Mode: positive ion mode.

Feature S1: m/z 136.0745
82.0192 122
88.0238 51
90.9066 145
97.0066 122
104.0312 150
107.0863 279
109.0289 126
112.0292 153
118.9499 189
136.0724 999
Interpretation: Unknown. Eluted at 32 s.

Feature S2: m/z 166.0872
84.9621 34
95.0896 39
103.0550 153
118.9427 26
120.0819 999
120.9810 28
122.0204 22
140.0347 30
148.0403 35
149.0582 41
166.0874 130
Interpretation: Precursor loses CH2O2 to 120.0819. Small ions: 103.0550 C8H7+. Eluted at 33 s.

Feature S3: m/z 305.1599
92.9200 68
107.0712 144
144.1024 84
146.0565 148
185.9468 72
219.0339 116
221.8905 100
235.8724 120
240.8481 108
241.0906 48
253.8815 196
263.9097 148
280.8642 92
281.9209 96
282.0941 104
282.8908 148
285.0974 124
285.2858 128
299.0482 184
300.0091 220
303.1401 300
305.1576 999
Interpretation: Small ions: 144.1024 C7H14NO2+, 107.0712 C4H11O3+. Eluted at 96 s.

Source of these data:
Organism: Homo sapiens
MS platform: maXis
This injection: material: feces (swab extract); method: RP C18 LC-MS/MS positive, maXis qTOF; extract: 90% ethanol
Study: AMG 500 antibiotics 09222016
